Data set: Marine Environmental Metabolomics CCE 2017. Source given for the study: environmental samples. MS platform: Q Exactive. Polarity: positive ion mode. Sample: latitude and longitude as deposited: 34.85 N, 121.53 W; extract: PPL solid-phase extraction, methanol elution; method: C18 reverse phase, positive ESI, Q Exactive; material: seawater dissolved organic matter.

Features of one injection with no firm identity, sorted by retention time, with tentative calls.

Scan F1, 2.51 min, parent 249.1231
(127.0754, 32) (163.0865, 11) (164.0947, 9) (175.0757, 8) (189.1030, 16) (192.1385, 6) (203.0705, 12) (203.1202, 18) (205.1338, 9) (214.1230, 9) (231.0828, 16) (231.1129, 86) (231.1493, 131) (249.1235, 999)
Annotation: Ion formula C13H17N2O3+; adduct and structure open.

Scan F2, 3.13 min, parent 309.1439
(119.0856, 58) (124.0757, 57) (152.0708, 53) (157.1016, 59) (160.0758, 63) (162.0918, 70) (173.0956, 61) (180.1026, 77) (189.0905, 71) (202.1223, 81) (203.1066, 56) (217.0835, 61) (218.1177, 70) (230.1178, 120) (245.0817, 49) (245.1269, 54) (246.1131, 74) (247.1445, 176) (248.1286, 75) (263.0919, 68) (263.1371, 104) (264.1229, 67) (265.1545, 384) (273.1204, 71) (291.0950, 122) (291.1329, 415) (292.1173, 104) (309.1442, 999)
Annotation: Ion formula C15H21N2O5+; adduct and structure open.
Peaks:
  309.1442 C15H21N2O5+ precursor
  292.1173 C15H18NO5+ (loss of NH3)
  265.1545 C14H21N2O3+ (loss of CO2)
  264.1229 C14H18NO4+ (loss of CH3NO)
  263.0919 C14H15O5+ (loss of CH6N2)
  248.1286 C14H18NO3+ (loss of CH3NO2)
  247.1445 C14H19N2O2+ (loss of CH2O3)
  246.1131 C14H16NO3+ (loss of CH5NO2)
  245.0817 C14H13O4+ (loss of CH8N2O)
  230.1178 C14H16NO2+ (loss of CH5NO3)
  218.1177 C13H16NO2+ (loss of C2H5NO3)
  203.1066 C13H15O2+
  202.1223 C13H16NO+
  189.0905 C12H13O2+
  180.1026 C10H14NO2+
  173.0956 C12H13O+
  162.0918 C10H12NO+
  160.0758 C10H10NO+
  157.1016 C12H13+
  152.0708 C8H10NO2+
  124.0757 C7H10NO+
  119.0856 C9H11+

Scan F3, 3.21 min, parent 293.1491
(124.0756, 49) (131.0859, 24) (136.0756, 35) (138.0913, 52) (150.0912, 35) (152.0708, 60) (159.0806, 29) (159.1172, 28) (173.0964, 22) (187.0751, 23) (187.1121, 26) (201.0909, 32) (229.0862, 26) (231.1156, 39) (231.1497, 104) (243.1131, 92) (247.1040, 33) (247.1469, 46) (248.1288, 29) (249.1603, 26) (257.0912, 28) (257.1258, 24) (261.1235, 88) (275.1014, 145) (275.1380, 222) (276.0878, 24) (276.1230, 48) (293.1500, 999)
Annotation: Ion formula C15H21N2O4+; adduct and structure open.
Peaks:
  293.1500 C15H21N2O4+ precursor
  276.1230 C15H18NO4+ (loss of NH3)
  261.1235 C14H17N2O3+ (loss of CH4O)
  249.1603 C14H21N2O2+ (loss of CO2)
  248.1288 C14H18NO3+ (loss of CH3NO)
  243.1131 C14H15N2O2+ (loss of CH6O2)
  231.1497 C14H19N2O+ (loss of CH2O3)
  229.0862 C14H13O3+ (loss of CH8N2O)
  201.0909 C13H13O2+ (loss of C2H8N2O2)
  187.1121 C13H15O+
  187.0751 C12H11O2+
  173.0964 C12H13O+
  159.1172 C12H15+
  159.0806 C11H11O+
  152.0708 C8H10NO2+
  150.0912 C9H12NO+
  138.0913 C8H12NO+
  136.0756 C8H10NO+
  131.0859 C10H11+
  124.0756 C7H10NO+

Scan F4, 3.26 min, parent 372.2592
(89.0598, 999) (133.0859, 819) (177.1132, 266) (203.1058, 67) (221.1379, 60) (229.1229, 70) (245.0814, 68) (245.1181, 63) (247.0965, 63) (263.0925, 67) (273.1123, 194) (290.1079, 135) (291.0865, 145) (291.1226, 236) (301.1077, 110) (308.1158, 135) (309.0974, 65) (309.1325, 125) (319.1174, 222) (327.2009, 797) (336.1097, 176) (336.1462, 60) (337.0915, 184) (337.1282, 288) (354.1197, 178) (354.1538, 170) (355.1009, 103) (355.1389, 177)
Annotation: Precursor loses C2H7N to 327.2009. Low-mass fragments fit 133.0859 C6H13O3+, 89.0598 C4H9O2+. Often a marker: 133.0859 (polyethylene glycol unit), 89.0598 (polyethylene glycol unit); isomers are possible. Formula: undetermined. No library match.

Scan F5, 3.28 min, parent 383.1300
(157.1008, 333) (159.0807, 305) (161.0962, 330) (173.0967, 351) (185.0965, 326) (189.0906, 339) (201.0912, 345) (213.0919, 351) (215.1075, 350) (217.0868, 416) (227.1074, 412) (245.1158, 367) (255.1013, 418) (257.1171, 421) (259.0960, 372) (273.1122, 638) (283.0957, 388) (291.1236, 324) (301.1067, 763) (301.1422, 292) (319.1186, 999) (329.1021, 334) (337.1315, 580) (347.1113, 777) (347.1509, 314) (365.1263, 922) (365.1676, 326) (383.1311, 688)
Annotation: Probably not a sample metabolite as such: calcium adduct ion, CaC18H28O4Cl+.

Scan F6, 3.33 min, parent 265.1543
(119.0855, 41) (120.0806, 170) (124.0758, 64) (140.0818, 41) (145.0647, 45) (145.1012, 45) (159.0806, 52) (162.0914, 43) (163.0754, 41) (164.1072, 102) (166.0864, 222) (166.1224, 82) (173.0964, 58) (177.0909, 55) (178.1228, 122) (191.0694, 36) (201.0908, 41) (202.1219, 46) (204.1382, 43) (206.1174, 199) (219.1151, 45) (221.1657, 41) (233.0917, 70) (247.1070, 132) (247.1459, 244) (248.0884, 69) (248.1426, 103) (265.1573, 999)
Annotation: Precursor loses CO2 to 221.1657. Low-mass fragments fit 166.1224 C10H16NO+, 164.1072 C10H14NO+, 124.0758 C7H10NO+, 120.0806 C8H10N+, 119.0855 C9H11+. Often a marker: 120.0806 (phenylalanine immonium); isomers are possible. Formula: undetermined. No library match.

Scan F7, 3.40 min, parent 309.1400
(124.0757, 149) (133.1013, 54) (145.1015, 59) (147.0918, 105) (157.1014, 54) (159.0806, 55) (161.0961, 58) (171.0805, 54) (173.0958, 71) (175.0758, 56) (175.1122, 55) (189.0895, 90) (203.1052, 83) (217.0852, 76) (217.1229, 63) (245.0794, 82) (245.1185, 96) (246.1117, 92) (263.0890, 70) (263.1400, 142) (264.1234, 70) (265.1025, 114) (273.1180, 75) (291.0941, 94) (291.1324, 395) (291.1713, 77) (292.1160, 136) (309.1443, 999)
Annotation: Probably not a sample metabolite as such: calcium adduct ion, CaC10H27N3O3S+.

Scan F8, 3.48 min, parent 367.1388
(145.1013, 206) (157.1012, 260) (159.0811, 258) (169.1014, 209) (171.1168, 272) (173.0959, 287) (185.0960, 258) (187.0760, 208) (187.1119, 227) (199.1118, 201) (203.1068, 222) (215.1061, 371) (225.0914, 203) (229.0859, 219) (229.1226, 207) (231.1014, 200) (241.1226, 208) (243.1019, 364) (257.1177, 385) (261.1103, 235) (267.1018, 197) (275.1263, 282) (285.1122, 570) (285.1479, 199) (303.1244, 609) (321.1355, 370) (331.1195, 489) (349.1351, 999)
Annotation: C18H23O8+; most likely C18H22O8 as [M+H]+. No structure assigned.
Peaks:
  285.1122 C17H17O4+ (loss of CH6O4)
  267.1018 C17H15O3+
  257.1177 C16H17O3+
  243.1019 C15H15O3+
  241.1226 C16H17O2+
  231.1014 C14H15O3+
  229.1226 C15H17O2+
  229.0859 C14H13O3+
  225.0914 C15H13O2+
  215.1061 C14H15O2+
  203.1068 C13H15O2+
  199.1118 C14H15O+
  187.1119 C13H15O+
  187.0760 C12H11O2+
  185.0960 C13H13O+
  173.0959 C12H13O+
  171.1168 C13H15+
  169.1014 C13H13+
  159.0811 C11H11O+
  157.1012 C12H13+

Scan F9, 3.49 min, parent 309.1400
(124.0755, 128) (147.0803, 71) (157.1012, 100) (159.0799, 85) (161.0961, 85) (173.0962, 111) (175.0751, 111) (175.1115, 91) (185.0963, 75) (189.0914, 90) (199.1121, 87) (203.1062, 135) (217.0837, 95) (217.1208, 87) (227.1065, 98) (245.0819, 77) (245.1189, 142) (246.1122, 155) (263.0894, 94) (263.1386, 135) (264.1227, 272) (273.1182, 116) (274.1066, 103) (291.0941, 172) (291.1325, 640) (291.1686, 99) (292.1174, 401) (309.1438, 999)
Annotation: Probably not a sample metabolite as such: calcium adduct ion, CaC10H27N3O3S+.

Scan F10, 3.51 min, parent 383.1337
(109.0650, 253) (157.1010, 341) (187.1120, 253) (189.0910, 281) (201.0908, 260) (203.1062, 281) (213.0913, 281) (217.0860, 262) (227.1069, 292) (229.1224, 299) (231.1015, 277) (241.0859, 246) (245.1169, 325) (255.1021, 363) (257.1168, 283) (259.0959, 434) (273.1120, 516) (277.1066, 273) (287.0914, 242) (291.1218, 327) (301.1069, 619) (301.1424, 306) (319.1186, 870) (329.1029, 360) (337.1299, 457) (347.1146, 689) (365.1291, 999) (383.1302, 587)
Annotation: Precursor loses 3 H2O to 329.1029, CH2O2 + H2O to 319.1186. Low-mass fragments fit 157.1010 C12H13+, 109.0650 C7H9O+. Formula: undetermined. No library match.

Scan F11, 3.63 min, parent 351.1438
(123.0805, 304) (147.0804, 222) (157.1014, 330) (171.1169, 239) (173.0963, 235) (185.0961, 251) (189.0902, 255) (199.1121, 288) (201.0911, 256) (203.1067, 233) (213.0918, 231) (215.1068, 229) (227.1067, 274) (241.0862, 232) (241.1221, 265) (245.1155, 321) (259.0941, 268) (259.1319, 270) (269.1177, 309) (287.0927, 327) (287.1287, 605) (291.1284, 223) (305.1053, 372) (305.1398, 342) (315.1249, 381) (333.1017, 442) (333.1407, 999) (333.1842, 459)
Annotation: Precursor loses CH2O2 + H2O to 287.1287, C6H10O5 to 189.0902. Low-mass fragments fit 171.1169 C13H15+, 157.1014 C12H13+, 123.0805 C8H11O+. Formula: undetermined. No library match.

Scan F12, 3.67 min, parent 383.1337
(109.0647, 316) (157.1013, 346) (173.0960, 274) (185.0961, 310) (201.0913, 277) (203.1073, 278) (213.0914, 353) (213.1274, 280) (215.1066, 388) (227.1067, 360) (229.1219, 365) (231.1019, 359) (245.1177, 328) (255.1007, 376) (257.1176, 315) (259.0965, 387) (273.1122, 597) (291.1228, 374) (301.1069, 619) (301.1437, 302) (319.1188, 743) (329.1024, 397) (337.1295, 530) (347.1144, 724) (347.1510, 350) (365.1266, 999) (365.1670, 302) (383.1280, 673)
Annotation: Precursor loses CH2O2 to 337.1295, 3 H2O to 329.1024, CH2O2 + H2O to 319.1188. Low-mass fragments fit 157.1013 C12H13+, 109.0647 C7H9O+. Formula: undetermined. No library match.

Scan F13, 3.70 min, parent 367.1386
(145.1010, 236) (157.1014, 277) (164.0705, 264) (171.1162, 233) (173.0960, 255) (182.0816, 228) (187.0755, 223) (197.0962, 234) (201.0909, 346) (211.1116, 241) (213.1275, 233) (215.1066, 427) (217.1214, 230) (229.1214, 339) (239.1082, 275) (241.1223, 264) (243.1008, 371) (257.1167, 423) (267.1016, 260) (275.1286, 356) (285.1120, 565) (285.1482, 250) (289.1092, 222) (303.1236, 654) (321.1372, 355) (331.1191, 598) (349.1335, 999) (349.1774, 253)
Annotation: Precursor loses CH2O2 + H2O to 303.1236, C6H12O6 to 187.0755. Low-mass fragments fit 157.1014 C12H13+. Formula: undetermined. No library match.

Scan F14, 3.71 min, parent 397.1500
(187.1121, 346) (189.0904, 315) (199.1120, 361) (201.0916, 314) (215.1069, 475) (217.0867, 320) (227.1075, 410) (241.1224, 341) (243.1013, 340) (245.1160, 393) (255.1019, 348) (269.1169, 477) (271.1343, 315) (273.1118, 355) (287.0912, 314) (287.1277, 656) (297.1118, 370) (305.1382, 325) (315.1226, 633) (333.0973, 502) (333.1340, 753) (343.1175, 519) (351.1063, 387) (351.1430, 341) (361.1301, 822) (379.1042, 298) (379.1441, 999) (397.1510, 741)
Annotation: C19H25O9+; most likely C19H24O9 as [M+H]+. No structure assigned.
Peaks:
  397.1510 C19H25O9+ precursor
  351.1430 C18H23O7+ (loss of CH2O2)
  351.1063 C17H19O8+ (loss of C2H6O)
  343.1175 C19H19O6+ (loss of 3 H2O)
  333.1340 C18H21O6+ (loss of CH2O2 + H2O)
  333.0973 C17H17O7+ (loss of C2H8O2)
  315.1226 C18H19O5+ (loss of CH6O4)
  305.1382 C17H21O5+ (loss of C2H4O4)
  297.1118 C18H17O4+
  287.1277 C17H19O4+
  287.0912 C16H15O5+
  273.1118 C16H17O4+
  269.1169 C17H17O3+
  255.1019 C16H15O3+
  243.1013 C15H15O3+
  241.1224 C16H17O2+
  227.1075 C15H15O2+
  217.0867 C13H13O3+
  215.1069 C14H15O2+
  201.0916 C13H13O2+
  199.1120 C14H15O+
  189.0904 C12H13O2+
  187.1121 C13H15O+

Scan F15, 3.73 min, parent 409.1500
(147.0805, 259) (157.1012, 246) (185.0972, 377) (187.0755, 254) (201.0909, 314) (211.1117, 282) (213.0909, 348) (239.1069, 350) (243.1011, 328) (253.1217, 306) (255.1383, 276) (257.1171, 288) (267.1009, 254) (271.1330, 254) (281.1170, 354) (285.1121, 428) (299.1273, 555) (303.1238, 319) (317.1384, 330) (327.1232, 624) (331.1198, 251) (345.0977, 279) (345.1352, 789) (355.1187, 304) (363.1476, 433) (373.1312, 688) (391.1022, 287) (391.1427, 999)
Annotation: Precursor loses 3 H2O to 355.1187, CH2O2 + H2O to 345.1352. Low-mass fragments fit 157.1012 C12H13+. Formula: undetermined. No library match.

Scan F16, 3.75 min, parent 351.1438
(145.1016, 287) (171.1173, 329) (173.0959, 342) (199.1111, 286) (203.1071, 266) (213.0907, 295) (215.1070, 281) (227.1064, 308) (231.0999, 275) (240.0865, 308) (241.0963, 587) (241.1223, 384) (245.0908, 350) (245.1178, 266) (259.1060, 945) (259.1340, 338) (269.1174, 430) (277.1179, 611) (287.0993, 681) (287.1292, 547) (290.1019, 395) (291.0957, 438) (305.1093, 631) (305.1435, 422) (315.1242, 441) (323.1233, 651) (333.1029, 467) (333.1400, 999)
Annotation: Ion formula C18H23O7+; adduct and structure open. A better scan would help confirm this.

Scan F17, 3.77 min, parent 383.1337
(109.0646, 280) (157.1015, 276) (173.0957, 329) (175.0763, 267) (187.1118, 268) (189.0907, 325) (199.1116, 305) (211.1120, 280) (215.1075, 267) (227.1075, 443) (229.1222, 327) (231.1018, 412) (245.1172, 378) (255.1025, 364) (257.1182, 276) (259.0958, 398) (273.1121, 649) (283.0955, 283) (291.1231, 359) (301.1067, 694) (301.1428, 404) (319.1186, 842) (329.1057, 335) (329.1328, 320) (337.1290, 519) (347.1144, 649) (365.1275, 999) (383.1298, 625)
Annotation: Precursor loses CH2O2 to 337.1290, CH2O2 + H2O to 319.1186. Low-mass fragments fit 157.1015 C12H13+, 109.0646 C7H9O+. Formula: undetermined. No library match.

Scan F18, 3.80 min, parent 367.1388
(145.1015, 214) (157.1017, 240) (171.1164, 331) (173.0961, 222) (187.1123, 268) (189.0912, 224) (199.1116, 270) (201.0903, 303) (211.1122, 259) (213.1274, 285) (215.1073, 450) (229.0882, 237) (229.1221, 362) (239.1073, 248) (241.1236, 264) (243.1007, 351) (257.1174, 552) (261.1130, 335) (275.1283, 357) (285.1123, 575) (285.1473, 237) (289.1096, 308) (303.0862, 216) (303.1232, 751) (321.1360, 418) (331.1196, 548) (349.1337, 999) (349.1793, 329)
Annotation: Precursor loses CH2O2 + H2O to 303.1232. Low-mass fragments fit 171.1164 C13H15+, 157.1017 C12H13+. Formula: undetermined. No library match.

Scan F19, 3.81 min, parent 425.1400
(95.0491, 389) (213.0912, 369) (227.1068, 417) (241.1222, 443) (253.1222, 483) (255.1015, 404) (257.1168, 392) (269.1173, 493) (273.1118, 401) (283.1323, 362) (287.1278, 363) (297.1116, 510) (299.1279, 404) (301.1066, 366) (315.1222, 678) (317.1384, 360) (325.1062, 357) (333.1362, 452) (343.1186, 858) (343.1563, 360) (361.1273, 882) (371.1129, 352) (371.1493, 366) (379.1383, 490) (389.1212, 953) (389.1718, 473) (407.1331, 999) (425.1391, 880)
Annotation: Probably not a sample metabolite as such: calcium adduct ion, CaC15H31NO8S+. A better scan would help confirm this.
